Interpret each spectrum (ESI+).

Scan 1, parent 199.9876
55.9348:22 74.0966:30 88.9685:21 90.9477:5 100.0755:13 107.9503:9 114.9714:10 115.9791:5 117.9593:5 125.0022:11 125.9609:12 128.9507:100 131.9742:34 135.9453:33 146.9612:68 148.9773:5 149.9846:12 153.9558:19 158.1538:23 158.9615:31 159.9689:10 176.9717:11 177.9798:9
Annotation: Reads as inorganic or metal-containing ion. Estimated probability 0.80. It comes off at 5.9 min.

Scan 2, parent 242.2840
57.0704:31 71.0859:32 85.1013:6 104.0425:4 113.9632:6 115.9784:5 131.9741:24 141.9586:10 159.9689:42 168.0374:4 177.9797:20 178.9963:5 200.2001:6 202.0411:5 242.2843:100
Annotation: Ion formula C16H36N+; adduct and structure open. It comes off at 5.9 min.

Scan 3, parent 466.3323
64.9777:7 75.0265:100[C3H7S+] 81.0700:6[C6H9+] 92.0525:27[C3H10NS+] 95.0856:6[C7H11+] 109.1010:9[C8H13+] 119.0854:4[C9H11+] 121.1010:7[C9H13+] 126.0210:4[C2H8NO3S+] 135.1167:6[C10H15+] 145.1008:4[C11H13+] 147.1165:6[C11H15+] 159.1167:5[C12H15+] 161.1322:6[C12H17+] 174.0945:5[C8H16NOS+] 175.1500:5 189.1631:4[C14H21+] 201.1634:14[C15H21+] 215.1791:20[C16H23+] 229.1946:6[C17H25+] 297.2556:4 321.2570:5[C24H33+] 339.2675:21[C24H35O+] 382.3087:8[C26H40NO+ (loss of CH8O2S)] 413.3055:23 430.3134:94[C27H44NOS+ (loss of 2 H2O)] 431.3170:8 448.3234:6[C27H46NO2S+ (loss of H2O)]
Annotation: Tentatively CSCCNC(=O)CCC(C)C1CCC2C3CCC4CC(O)CCC4(C)C3CC(O)C12C or a related isomer (C27H47NO3S, [M+H]+). Estimated probability 0.52. It comes off at 5.9 min.
Candidates for C27H47NO3S [M+H]+, with the chance of each: 0.43 CSCCNC(=O)CCC(C)C1CCC2C3CCC4CC(O)CCC4(C)C3CC(O)C12C; 0.19 CSCCNC(=O)CCC(C)C1CCC2C3C(O)CC4CC(O)CCC4(C)C3CCC12C; 0.38 other

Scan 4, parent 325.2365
54.9310:6 57.0705:7[C4H9+] 69.0816:8 122.0131:6 161.8891:7 209.1174:100[C12H17O3+] 237.1118:63 279.2318:25[C18H31O2+ (loss of CH2O2)] 307.2258:50[C19H31O3+ (loss of H2O)]
Annotation: Tentative composition C19H33O4+. Estimated probability 0.68. It comes off at 6.0 min.

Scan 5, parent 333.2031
67.0547:3[C5H7+] 67.0945:2 98.9214:2 100.8602:2 149.0600:17[C9H9O2+] 333.2033:100[C18H30NaO4+ precursor]
Annotation: Tentative composition C18H30NaO4+. This ion alone may not settle the call. Estimated probability 0.69. It comes off at 6.0 min.

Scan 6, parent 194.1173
58.0655:18[C3H8N+] 111.9685:3 135.0440:58[C8H7O2+ (loss of C3H9N)] 194.1175:100[C11H16NO2+ precursor]
Annotation: [M]+ of C11H16NO2; best candidate, uncertain: (4-carboxyphenyl)methyl-trimethylazanium, C[N+](C)(C)Cc1ccc(C(=O)O)cc1. Estimated probability 0.58. It comes off at 6.1 min.
Candidates for C11H16NO2 [M]+, with the chance of each: 0.58 (4-carboxyphenyl)methyl-trimethylazanium, C[N+](C)(C)Cc1ccc(C(=O)O)cc1; 0.06 (3-carboxyphenyl)methyl-trimethylazanium, C[N+](C)(C)Cc1cccc(C(=O)O)c1; 0.36 other

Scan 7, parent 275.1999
57.0339:8[C3H5O+] 57.0703:11[C4H9+] 69.0700:7[C5H9+] 81.0700:11[C6H9+] 88.0758:15 91.0543:11[C7H7+] 95.0854:17[C7H11+] 99.9866:32 107.0857:10[C8H11+] 119.0856:15[C9H11+] 131.0855:14[C10H11+] 133.1011:18[C10H13+] 147.1168:11[C11H15+] 210.9512:10 211.9840:10 219.1743:100[C15H23O+ (loss of C3H4O)] 221.2583:11 229.9279:12 229.9958:8 257.1914:11 275.2005:79[C18H27O2+ precursor]
Annotation: Ion formula C18H27O2+; adduct and structure open. This scan alone may not settle the call. Estimated probability 0.95. It comes off at 6.1 min.

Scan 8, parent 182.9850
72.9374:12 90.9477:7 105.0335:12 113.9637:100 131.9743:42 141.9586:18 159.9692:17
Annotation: Reads as inorganic or metal-containing ion. Estimated probability 0.80. It comes off at 6.2 min.

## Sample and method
Source: Mus musculus
Instrument: Q Exactive
Preparation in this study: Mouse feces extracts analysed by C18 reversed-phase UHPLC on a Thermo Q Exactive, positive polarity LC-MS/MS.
Sample: medium: high-fat diet; material: feces
Dataset: SEED - Fpr1
Accession: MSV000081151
